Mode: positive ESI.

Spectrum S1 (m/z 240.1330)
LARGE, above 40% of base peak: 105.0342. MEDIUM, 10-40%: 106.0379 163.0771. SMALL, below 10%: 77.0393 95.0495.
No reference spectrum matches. Ranked ion formulas (unconfirmed): C11H18N3O3+ 0.26. Elutes at 4.6 min.

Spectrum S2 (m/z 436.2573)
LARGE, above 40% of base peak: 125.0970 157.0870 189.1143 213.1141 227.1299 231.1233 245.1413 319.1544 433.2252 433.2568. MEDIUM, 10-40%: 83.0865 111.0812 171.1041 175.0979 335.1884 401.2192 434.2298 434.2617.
The ion is C20H38NO9+. This scan alone may not settle the call. (p = 0.95). Elutes at 4.6 min.
Annotated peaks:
- 83.0865: C6H11+
- 111.0812: C7H11O+
- 125.0970: C8H13O+
- 157.0870: C8H13O3+
- 175.0979: C8H15O4+
- 189.1143: C9H17O4+
- 213.1141: C11H17O4+
- 227.1299: C12H19O4+
- 231.1233: C11H19O5+
- 245.1413: C12H21O5+
- 319.1544: C18H23O5+
- 335.1884: C19H27O5+
- 401.2192: C20H33O8+ (loss of H2O + NH3)

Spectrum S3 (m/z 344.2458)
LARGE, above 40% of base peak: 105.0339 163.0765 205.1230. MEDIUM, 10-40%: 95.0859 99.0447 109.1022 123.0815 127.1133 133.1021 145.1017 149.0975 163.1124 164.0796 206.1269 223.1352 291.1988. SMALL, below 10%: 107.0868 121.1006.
Ion formula probably C18H34NO5+. The call may need more than this one scan. (p = 0.60). Elutes at 4.6 min.
Annotated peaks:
- 95.0859: C7H11+
- 99.0447: C5H7O2+
- 105.0339: C7H5O+
- 107.0868: C8H11+
- 109.1022: C8H13+
- 121.1006: C9H13+
- 123.0815: C8H11O+
- 127.1133: C8H15O+
- 133.1021: C10H13+
- 145.1017: C11H13+
- 149.0975: C10H13O+
- 163.0765: C10H11O2+
- 163.1124: C11H15O+
- 291.1988: C18H27O3+ (loss of 2 H2O + NH3)

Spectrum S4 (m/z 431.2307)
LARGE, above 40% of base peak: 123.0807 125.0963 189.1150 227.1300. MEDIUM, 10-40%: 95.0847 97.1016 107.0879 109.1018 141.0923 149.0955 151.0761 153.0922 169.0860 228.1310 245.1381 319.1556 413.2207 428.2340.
Ion formula probably C21H35O9+. Elutes at 4.7 min.
Annotated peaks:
- 95.0847: C7H11+
- 97.1016: C7H13+
- 109.1018: C8H13+
- 123.0807: C8H11O+
- 125.0963: C8H13O+
- 141.0923: C8H13O2+
- 149.0955: C10H13O+
- 151.0761: C9H11O2+
- 153.0922: C9H13O2+
- 169.0860: C9H13O3+
- 227.1300: C12H19O4+
- 245.1381: C12H21O5+
- 319.1556: C18H23O5+
- 413.2207: C21H33O8+ (loss of H2O)

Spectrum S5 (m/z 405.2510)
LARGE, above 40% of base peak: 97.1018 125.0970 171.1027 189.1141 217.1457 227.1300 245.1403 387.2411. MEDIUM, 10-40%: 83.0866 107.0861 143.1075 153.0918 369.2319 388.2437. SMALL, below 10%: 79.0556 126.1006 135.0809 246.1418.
Ion formula probably C20H37O8+. Elutes at 4.7 min.
Annotated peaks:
- 79.0556: C6H7+
- 83.0866: C6H11+
- 97.1018: C7H13+
- 107.0861: C8H11+
- 125.0970: C8H13O+
- 135.0809: C9H11O+
- 143.1075: C8H15O2+
- 153.0918: C9H13O2+
- 171.1027: C9H15O3+
- 189.1141: C9H17O4+
- 217.1457: C11H21O4+
- 227.1300: C12H19O4+
- 245.1403: C12H21O5+
- 369.2319: C20H33O6+ (loss of 2 H2O)
- 387.2411: C20H35O7+ (loss of H2O)

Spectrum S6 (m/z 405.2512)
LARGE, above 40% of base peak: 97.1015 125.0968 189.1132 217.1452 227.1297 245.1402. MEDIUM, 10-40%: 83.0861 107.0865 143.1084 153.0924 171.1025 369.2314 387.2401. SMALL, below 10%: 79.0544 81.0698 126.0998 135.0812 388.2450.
Ion formula probably C20H37O8+. Elutes at 4.7 min.
Annotated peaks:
- 79.0544: C6H7+
- 81.0698: C6H9+
- 83.0861: C6H11+
- 97.1015: C7H13+
- 107.0865: C8H11+
- 125.0968: C8H13O+
- 135.0812: C9H11O+
- 143.1084: C8H15O2+
- 153.0924: C9H13O2+
- 171.1025: C9H15O3+
- 189.1132: C9H17O4+
- 217.1452: C11H21O4+
- 227.1297: C12H19O4+
- 245.1402: C12H21O5+
- 369.2314: C20H33O6+ (loss of 2 H2O)
- 387.2401: C20H35O7+ (loss of H2O)

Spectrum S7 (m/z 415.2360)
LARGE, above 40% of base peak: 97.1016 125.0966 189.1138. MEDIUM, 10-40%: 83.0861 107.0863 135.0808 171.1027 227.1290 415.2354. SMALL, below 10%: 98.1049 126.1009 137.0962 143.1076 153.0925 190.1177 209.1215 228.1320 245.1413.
Ion formula probably C21H35O8+. (p = 0.67). Elutes at 4.8 min.
Annotated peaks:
- 83.0861: C6H11+
- 97.1016: C7H13+
- 107.0863: C8H11+
- 125.0966: C8H13O+
- 135.0808: C9H11O+
- 137.0962: C9H13O+
- 143.1076: C8H15O2+
- 153.0925: C9H13O2+
- 171.1027: C9H15O3+
- 189.1138: C9H17O4+
- 227.1290: C12H19O4+
- 245.1413: C12H21O5+
- 415.2354: C21H35O8+ (precursor)

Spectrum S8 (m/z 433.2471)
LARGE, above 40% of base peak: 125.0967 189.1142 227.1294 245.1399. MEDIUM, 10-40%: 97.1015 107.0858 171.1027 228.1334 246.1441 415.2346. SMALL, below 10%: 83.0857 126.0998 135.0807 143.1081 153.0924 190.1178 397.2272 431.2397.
Probably not a sample metabolite as such: magnesium adduct ion, MgC18H39N3O5S+. (p = 0.54). Elutes at 4.8 min.

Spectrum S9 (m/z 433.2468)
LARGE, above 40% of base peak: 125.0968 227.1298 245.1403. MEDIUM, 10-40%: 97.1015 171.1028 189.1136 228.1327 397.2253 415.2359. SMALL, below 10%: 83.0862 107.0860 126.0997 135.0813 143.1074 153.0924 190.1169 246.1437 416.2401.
Probably not a sample metabolite as such: magnesium adduct ion, MgC18H39N3O5S+. (p = 0.54). Elutes at 4.9 min.

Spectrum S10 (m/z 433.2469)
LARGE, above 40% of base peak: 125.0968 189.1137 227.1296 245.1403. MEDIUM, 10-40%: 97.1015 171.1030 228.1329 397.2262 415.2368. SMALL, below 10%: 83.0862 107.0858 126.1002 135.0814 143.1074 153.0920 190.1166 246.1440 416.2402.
Probably not a sample metabolite as such: magnesium adduct ion, MgC18H39N3O5S+. (p = 0.54). Elutes at 4.9 min.

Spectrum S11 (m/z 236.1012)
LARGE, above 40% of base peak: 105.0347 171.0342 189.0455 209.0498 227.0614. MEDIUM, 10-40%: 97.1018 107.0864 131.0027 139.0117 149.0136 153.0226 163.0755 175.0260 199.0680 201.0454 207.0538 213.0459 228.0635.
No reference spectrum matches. No confident formula. Fragments with one fitting formula: 107.0864 C8H11+, 97.1018 C7H13+. Elutes at 4.9 min.

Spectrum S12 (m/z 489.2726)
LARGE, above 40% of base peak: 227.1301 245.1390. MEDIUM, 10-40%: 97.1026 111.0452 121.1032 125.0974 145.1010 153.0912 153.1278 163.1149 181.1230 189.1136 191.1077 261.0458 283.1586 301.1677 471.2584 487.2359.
Ion formula probably C24H41O10+. (p = 0.56). Elutes at 4.9 min.
Annotated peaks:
- 97.1026: C7H13+
- 111.0452: C6H7O2+
- 121.1032: C9H13+
- 125.0974: C8H13O+
- 145.1010: C11H13+
- 153.0912: C9H13O2+
- 153.1278: C10H17O+
- 181.1230: C11H17O2+
- 189.1136: C9H17O4+
- 191.1077: C12H15O2+
- 227.1301: C12H19O4+
- 245.1390: C12H21O5+
- 301.1677: C15H25O6+
- 471.2584: C24H39O9+ (loss of H2O)

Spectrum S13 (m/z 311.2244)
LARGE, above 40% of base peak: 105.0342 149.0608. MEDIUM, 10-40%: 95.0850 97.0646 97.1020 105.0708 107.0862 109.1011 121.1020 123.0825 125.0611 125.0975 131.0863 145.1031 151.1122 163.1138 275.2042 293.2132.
Ion formula probably C18H31O4+. (p = 0.79). Elutes at 4.9 min.
Annotated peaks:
- 95.0850: C7H11+
- 97.0646: C6H9O+
- 97.1020: C7H13+
- 105.0342: C7H5O+
- 105.0708: C8H9+
- 107.0862: C8H11+
- 109.1011: C8H13+
- 121.1020: C9H13+
- 123.0825: C8H11O+
- 125.0611: C7H9O2+
- 125.0975: C8H13O+
- 131.0863: C10H11+
- 145.1031: C11H13+
- 149.0608: C9H9O2+
- 151.1122: C10H15O+
- 163.1138: C11H15O+
- 275.2042: C18H27O2+ (loss of 2 H2O)
- 293.2132: C18H29O3+ (loss of H2O)

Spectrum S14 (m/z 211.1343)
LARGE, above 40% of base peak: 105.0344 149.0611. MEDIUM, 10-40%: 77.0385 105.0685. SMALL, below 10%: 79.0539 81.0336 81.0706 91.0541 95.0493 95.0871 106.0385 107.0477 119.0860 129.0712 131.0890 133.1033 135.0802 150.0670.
C12H19O3+; most likely C12H18O3 as [M+H]+. No structure assigned. (p = 0.83). Elutes at 5.0 min.
Annotated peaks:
- 77.0385: C6H5+
- 79.0539: C6H7+
- 81.0336: C5H5O+
- 81.0706: C6H9+
- 91.0541: C7H7+
- 95.0493: C6H7O+
- 95.0871: C7H11+
- 105.0344: C7H5O+
- 105.0685: C8H9+
- 107.0477: C7H7O+
- 119.0860: C9H11+ (loss of C3H8O3)
- 129.0712: C10H9+ (loss of C2H10O3)
- 133.1033: C10H13+ (loss of C2H6O3)
- 135.0802: C9H11O+ (loss of C3H8O2)
- 149.0611: C9H9O2+ (loss of C3H10O)

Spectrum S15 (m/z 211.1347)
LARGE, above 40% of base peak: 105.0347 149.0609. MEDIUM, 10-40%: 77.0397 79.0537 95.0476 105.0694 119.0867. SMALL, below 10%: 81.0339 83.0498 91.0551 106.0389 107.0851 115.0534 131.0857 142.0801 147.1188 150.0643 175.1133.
C12H19O3+; most likely C12H18O3 as [M+H]+. No structure assigned. This scan alone may not settle the call. (p = 0.78). Elutes at 5.0 min.
Annotated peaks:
- 77.0397: C6H5+
- 79.0537: C6H7+
- 81.0339: C5H5O+
- 83.0498: C5H7O+
- 91.0551: C7H7+
- 95.0476: C6H7O+
- 105.0347: C7H5O+
- 105.0694: C8H9+
- 107.0851: C8H11+
- 115.0534: C9H7+ (loss of C3H12O3)
- 119.0867: C9H11+ (loss of C3H8O3)
- 131.0857: C10H11+ (loss of C2H8O3)
- 147.1188: C11H15+ (loss of CH2O2 + H2O)
- 149.0609: C9H9O2+ (loss of C3H10O)
- 175.1133: C12H15O+ (loss of 2 H2O)

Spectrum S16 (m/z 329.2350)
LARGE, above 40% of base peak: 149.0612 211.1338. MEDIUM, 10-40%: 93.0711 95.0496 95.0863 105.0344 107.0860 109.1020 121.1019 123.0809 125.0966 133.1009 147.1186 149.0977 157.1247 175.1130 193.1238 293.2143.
A weak lead: FA 18:2;O3, C18H32O5, [M+H]+. (p = 0.58). Elutes at 5.0 min.
Annotated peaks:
- 93.0711: C7H9+
- 95.0496: C6H7O+
- 95.0863: C7H11+
- 105.0344: C7H5O+
- 107.0860: C8H11+
- 109.1020: C8H13+
- 121.1019: C9H13+
- 123.0809: C8H11O+
- 125.0966: C8H13O+
- 133.1009: C10H13+
- 147.1186: C11H15+
- 149.0612: C9H9O2+
- 149.0977: C10H13O+
- 175.1130: C12H15O+
- 211.1338: C12H19O3+
- 293.2143: C18H29O3+ (loss of 2 H2O)

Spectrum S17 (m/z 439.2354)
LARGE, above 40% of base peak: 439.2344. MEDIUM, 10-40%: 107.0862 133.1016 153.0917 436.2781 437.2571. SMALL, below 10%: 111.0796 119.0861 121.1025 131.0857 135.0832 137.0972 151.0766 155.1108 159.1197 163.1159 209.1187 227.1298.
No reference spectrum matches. No confident formula. Fragments with one fitting formula: 121.1025 C9H13+. Elutes at 5.0 min.

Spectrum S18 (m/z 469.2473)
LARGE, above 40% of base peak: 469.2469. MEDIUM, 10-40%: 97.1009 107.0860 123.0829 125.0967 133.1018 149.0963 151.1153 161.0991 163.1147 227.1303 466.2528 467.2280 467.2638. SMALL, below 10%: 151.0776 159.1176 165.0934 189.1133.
Ion formula probably C22H38NaO9+. This ion alone may not settle the call. (p = 0.80). Elutes at 5.1 min.
Annotated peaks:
- 97.1009: C7H13+
- 107.0860: C8H11+
- 125.0967: C8H13O+
- 133.1018: C10H13+
- 149.0963: C10H13O+
- 159.1176: C12H15+
- 189.1133: C9H17O4+
- 227.1303: C12H19O4+
- 469.2469: C22H38NaO9+ (precursor)

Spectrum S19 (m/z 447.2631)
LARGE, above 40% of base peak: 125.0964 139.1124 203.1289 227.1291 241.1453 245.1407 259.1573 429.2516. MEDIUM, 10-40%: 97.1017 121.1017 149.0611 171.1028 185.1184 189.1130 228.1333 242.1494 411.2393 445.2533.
Ion formula probably C22H39O9+. Elutes at 5.1 min.
Annotated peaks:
- 97.1017: C7H13+
- 121.1017: C9H13+
- 125.0964: C8H13O+
- 139.1124: C9H15O+
- 149.0611: C9H9O2+
- 171.1028: C9H15O3+
- 185.1184: C10H17O3+
- 189.1130: C9H17O4+
- 203.1289: C10H19O4+
- 227.1291: C12H19O4+
- 241.1453: C13H21O4+
- 245.1407: C12H21O5+
- 259.1573: C13H23O5+
- 411.2393: C22H35O7+ (loss of 2 H2O)
- 429.2516: C22H37O8+ (loss of H2O)

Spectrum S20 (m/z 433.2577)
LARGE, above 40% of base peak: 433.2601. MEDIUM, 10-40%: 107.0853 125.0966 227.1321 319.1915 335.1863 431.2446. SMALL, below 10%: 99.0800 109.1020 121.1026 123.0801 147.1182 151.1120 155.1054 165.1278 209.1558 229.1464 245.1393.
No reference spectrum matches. No confident formula. Fragments with one fitting formula: 121.1026 C9H13+, 109.1020 C8H13+. Elutes at 5.2 min.

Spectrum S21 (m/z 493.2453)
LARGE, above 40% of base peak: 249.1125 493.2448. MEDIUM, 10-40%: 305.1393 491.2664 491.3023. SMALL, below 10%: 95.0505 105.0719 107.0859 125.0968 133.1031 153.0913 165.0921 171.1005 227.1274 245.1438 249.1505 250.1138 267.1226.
C24H38NaO9+; most likely C24H38O9 as [M+Na]+. No structure assigned. This scan alone may not settle the call. (p = 0.76). Elutes at 5.2 min.
Annotated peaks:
- 95.0505: C6H7O+
- 105.0719: C8H9+
- 107.0859: C8H11+
- 125.0968: C8H13O+
- 133.1031: C10H13+
- 153.0913: C9H13O2+
- 165.0921: C10H13O2+
- 249.1505: C15H21O3+
- 493.2448: C24H38NaO9+ (precursor)

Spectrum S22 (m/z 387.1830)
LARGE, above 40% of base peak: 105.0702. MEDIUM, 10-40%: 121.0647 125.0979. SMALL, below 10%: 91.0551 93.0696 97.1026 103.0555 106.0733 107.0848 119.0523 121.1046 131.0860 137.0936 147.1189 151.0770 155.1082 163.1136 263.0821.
Tentatively Cc1ccc(C2OC3COC(c4ccc(C)cc4)OC3C(C(O)CO)O2)cc1 (C22H26O6, [M+H]+). (p = 0.68). Elutes at 5.3 min.
Annotated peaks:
- 91.0551: C7H7+
- 93.0696: C7H9+
- 97.1026: C7H13+
- 103.0555: C8H7+
- 105.0702: C8H9+
- 107.0848: C8H11+
- 121.0647: C8H9O+
- 125.0979: C8H13O+
- 131.0860: C10H11+
- 147.1189: C11H15+
- 151.0770: C9H11O2+
- 155.1082: C9H15O2+
- 163.1136: C11H15O+
Candidates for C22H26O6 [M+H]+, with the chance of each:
- 0.68 Cc1ccc(C2OC3COC(c4ccc(C)cc4)OC3C(C(O)CO)O2)cc1
- 0.32 other

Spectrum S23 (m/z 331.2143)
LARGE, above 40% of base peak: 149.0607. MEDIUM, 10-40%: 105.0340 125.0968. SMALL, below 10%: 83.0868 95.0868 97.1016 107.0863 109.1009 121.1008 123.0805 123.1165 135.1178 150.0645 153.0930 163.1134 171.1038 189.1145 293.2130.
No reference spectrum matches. Ranked ion formulas (unconfirmed): C17H31O6+ 0.22. Fragments with one fitting formula: 107.0863 C8H11+, 97.1016 C7H13+, 83.0868 C6H11+. Elutes at 5.3 min.

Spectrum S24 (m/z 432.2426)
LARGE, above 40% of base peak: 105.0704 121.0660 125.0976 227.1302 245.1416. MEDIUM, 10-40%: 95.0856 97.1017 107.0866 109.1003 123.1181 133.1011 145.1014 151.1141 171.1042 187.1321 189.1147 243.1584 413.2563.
The ion is C24H34NO6+. This scan alone may not settle the call. (p = 0.96). Elutes at 5.3 min.
Annotated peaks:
- 95.0856: C7H11+
- 97.1017: C7H13+
- 105.0704: C8H9+
- 107.0866: C8H11+
- 109.1003: C8H13+
- 121.0660: C8H9O+
- 123.1181: C9H15+
- 125.0976: C8H13O+
- 133.1011: C10H13+
- 145.1014: C11H13+
- 187.1321: C10H19O3+
- 243.1584: C13H23O4+

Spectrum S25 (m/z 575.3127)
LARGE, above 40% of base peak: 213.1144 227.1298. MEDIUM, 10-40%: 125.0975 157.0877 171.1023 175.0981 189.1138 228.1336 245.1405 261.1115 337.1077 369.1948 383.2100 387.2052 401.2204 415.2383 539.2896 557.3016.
Ion formula probably C28H47O12+. Elutes at 5.4 min.
Annotated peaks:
- 125.0975: C8H13O+
- 157.0877: C8H13O3+
- 171.1023: C9H15O3+
- 175.0981: C8H15O4+
- 189.1138: C9H17O4+
- 213.1144: C11H17O4+
- 227.1298: C12H19O4+
- 245.1405: C12H21O5+
- 261.1115: C15H17O4+
- 369.1948: C19H29O7+
- 383.2100: C20H31O7+
- 387.2052: C19H31O8+
- 401.2204: C20H33O8+
- 415.2383: C21H35O8+
- 539.2896: C28H43O10+ (loss of 2 H2O)
- 557.3016: C28H45O11+ (loss of H2O)

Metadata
Source: Homo sapiens
Instrument: maXis
Preparation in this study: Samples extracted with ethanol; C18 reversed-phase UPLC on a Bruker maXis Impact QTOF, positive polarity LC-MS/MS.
Method: C18 RP-UPLC maXis Impact positive mode
Clinical group: healthy late preterm infant
Material: oral cavity swab
